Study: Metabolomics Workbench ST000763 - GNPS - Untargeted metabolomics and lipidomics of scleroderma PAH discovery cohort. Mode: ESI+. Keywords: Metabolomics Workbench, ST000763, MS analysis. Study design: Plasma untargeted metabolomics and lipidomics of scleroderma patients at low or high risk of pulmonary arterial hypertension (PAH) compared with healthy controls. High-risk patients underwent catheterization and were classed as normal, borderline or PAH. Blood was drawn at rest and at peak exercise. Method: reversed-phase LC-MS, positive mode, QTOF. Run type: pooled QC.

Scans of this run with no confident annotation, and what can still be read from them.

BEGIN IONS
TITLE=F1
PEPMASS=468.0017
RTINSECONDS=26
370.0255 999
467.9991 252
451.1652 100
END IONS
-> Mass differences fit H3PO4 to 370.0255. Tentative formulas, best first: C10H15NO18P+, score 0.12.

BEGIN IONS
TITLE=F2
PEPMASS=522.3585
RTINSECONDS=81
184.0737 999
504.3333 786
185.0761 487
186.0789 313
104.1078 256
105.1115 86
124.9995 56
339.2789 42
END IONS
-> Ion formula C26H53NO7P+; adduct and structure open.

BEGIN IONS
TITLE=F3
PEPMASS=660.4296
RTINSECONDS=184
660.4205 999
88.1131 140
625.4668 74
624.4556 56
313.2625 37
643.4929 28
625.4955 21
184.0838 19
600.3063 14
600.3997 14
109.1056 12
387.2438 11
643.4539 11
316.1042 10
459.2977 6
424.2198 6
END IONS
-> Mass differences fit HCl to 624.4556. Small ions: 88.1131 C5H14N+.

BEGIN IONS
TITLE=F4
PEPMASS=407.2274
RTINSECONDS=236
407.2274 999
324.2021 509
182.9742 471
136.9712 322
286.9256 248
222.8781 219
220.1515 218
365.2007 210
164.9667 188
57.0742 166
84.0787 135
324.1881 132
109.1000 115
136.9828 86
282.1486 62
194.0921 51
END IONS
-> Ion formula probably C20H39O4S2+. This scan alone may not settle the call.

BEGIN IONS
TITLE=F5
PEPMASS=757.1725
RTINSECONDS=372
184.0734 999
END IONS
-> Tentative formulas, best first: C22H37N4O25+, score 0.09.

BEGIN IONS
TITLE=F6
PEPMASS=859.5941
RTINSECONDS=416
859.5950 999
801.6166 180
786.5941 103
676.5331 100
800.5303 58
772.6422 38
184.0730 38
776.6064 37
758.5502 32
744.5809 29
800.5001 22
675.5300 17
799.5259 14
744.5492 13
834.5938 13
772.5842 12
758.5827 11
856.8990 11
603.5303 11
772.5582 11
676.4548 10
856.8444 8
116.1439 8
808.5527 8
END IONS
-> Ion formula probably C49H84N2O8P+. Another ion of the same compound would help confirm this.

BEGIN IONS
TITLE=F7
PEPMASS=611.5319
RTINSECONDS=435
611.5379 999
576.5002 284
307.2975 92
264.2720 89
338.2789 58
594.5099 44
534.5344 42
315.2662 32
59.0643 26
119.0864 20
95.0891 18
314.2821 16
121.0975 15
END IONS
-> Mass differences fit NH3 to 594.5099. Small ions: 121.0975 C4H13N2O2+, 119.0864 C9H11+.

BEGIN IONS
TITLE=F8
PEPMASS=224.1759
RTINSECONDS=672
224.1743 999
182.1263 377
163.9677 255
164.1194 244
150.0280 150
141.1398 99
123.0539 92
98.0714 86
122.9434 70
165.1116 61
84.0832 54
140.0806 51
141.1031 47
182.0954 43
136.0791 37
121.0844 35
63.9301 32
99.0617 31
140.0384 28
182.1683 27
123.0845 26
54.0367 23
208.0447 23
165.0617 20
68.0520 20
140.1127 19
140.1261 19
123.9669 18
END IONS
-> Small ions: 141.1398 C8H17N2+, 141.1031 C7H13N2O+, 98.0714 C4H8N3+.

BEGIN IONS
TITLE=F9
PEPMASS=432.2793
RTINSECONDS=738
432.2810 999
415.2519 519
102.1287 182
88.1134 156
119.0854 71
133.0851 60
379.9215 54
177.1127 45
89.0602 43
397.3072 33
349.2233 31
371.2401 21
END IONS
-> Ion formula probably C18H42NO10+. The call may need more than this one scan.

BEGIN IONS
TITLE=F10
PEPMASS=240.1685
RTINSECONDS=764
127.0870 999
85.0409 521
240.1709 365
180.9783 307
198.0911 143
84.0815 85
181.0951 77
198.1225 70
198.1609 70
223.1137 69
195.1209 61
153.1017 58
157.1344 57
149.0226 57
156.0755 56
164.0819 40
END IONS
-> Small ions: 157.1344 C8H17N2O+, 84.0815 C5H10N+.

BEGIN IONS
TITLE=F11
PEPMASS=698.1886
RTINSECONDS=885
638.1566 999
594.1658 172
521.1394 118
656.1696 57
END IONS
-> Tentative formulas, best first: C25H36N3O20+, score 0.10.

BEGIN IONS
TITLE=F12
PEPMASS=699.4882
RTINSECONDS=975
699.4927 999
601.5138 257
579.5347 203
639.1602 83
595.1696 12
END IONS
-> Ion formula C37H73NaO8P+; adduct and structure open. This scan alone may not settle the call.

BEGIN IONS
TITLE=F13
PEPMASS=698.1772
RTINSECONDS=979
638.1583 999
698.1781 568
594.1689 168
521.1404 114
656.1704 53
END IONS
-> Mass differences fit C2H4O2 to 638.1583. Tentative formulas, best first: C26H36NO21+, score 0.75. Assuming C26H36NO21+: peaks explained: 656.1704 C24H34NO20+, 638.1583 C24H32NO19+, 594.1689 C23H32NO17+.

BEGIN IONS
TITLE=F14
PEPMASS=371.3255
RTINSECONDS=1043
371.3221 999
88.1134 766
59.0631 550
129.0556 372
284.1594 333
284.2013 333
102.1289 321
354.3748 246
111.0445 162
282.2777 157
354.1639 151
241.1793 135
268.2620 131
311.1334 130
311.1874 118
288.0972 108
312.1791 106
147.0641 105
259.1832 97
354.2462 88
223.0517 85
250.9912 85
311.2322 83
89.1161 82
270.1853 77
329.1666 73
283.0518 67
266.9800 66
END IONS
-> Small ions: 129.0556 C6H9O3+, 111.0445 C6H7O2+, 102.1289 C6H16N+.

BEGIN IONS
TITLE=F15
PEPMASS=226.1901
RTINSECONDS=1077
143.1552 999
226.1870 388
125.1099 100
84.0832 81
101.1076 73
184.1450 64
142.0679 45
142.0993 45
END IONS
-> Small ions: 143.1552 C8H19N2+, 101.1076 C5H13N2+.

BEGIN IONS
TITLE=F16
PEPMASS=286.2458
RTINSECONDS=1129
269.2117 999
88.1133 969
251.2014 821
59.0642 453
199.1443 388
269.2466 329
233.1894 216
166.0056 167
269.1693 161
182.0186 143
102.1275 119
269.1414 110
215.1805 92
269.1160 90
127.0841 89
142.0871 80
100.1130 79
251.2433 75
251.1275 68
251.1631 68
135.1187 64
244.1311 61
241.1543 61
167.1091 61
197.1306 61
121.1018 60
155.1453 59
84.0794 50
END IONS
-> Small ions: 102.1275 C6H16N+.
